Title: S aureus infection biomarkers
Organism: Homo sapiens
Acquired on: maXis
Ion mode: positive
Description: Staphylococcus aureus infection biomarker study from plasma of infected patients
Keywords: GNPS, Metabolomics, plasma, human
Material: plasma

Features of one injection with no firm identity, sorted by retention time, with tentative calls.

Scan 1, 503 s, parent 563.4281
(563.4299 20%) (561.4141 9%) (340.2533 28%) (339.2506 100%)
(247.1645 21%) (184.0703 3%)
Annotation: Tentative composition C32H60NaO6+. (p = 0.59)

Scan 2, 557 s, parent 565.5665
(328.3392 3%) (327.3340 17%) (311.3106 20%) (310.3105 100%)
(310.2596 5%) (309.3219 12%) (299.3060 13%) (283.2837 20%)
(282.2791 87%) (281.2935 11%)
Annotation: [M+H]+ of C36H72N2O2; probably N-[2-(hexadecanoylamino)ethyl]octadecanamide, CCCCCCCCCCCCCCCCCC(=O)NCCNC(=O)CCCCCCCCCCCCCCC or a near isomer. (p = 0.73).
Chance of each structure for C36H72N2O2 [M+H]+: N-[2-(hexadecanoylamino)ethyl]octadecanamide, CCCCCCCCCCCCCCCCCC(=O)NCCNC(=O)CCCCCCCCCCCCCCC 73% | none of these 27%

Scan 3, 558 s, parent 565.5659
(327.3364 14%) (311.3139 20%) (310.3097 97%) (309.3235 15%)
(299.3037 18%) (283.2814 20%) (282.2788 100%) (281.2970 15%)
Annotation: Fragment formulas: 327.3364 C20H43N2O+, 310.3097 C20H40NO+, 309.3235 C20H41N2+, 299.3037 C18H39N2O+, 282.2788 C18H36NO+. [M+H]+ of C36H72N2O2; probably N-[2-(hexadecanoylamino)ethyl]octadecanamide, CCCCCCCCCCCCCCCCCC(=O)NCCNC(=O)CCCCCCCCCCCCCCC or a near isomer. (p = 0.73).
Chance of each structure for C36H72N2O2 [M+H]+: N-[2-(hexadecanoylamino)ethyl]octadecanamide, CCCCCCCCCCCCCCCCCC(=O)NCCNC(=O)CCCCCCCCCCCCCCC 73% | none of these 27%

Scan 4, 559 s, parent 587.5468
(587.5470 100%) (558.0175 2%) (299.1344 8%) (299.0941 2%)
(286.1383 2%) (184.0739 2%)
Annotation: Composition C36H72N2NaO2+; not identified further. Another ion of the same compound would help confirm this.

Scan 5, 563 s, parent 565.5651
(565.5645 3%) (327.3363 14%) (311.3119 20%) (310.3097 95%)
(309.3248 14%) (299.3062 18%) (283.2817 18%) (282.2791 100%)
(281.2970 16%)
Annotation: [M+H]+ of C36H72N2O2; probably N-[2-(hexadecanoylamino)ethyl]octadecanamide, CCCCCCCCCCCCCCCCCC(=O)NCCNC(=O)CCCCCCCCCCCCCCC or a near isomer. Class: Fatty Acyls. (p = 0.73).
Chance of each structure for C36H72N2O2 [M+H]+: N-[2-(hexadecanoylamino)ethyl]octadecanamide, CCCCCCCCCCCCCCCCCC(=O)NCCNC(=O)CCCCCCCCCCCCCCC 73% | none of these 27%

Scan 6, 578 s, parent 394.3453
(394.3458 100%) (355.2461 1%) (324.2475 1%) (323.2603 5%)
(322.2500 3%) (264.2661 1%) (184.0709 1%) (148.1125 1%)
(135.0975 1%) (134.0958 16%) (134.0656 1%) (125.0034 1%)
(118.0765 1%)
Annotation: Peaks explained: 322.2500 C23H32N+, 134.0958 C9H12N+. Tentatively DODPA, CC(C)(C)CC(C)(C)c1ccc(Nc2ccc(C(C)(C)CC(C)(C)C)cc2)cc1 (C28H43N, [M+H]+). Class: Benzene and substituted derivatives. (p = 0.69).
Chance of each structure for C28H43N [M+H]+: DODPA, CC(C)(C)CC(C)(C)c1ccc(Nc2ccc(C(C)(C)CC(C)(C)C)cc2)cc1 69% | CCCCCC(C)(C)c1ccc(Nc2ccc(C(C)(C)CCCCC)cc2)cc1 12% | CCC(C)(C)C(C)(C)c1ccc(Nc2ccc(C(C)(C)C(C)(C)CC)cc2)cc1 4% | none of these 15%

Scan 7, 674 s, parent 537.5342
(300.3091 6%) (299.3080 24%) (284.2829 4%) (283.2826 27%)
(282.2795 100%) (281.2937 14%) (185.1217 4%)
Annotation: [M+H]+ of C34H68N2O2; a weak lead is N-[2-(hexadecanoylamino)ethyl]hexadecanamide, CCCCCCCCCCCCCCCC(=O)NCCNC(=O)CCCCCCCCCCCCCCC or something close to it. A better scan would help confirm this. (p = 0.59).
Chance of each structure for C34H68N2O2 [M+H]+: N-[2-(hexadecanoylamino)ethyl]hexadecanamide, CCCCCCCCCCCCCCCC(=O)NCCNC(=O)CCCCCCCCCCCCCCC 59% | none of these 41%

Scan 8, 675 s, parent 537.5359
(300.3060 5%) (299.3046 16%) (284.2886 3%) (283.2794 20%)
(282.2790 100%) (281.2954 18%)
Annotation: [M+H]+ of C34H68N2O2; a weak lead is N-[2-(hexadecanoylamino)ethyl]hexadecanamide, CCCCCCCCCCCCCCCC(=O)NCCNC(=O)CCCCCCCCCCCCCCC or something close to it. (p = 0.68).
Chance of each structure for C34H68N2O2 [M+H]+: N-[2-(hexadecanoylamino)ethyl]hexadecanamide, CCCCCCCCCCCCCCCC(=O)NCCNC(=O)CCCCCCCCCCCCCCC 68% | none of these 32%
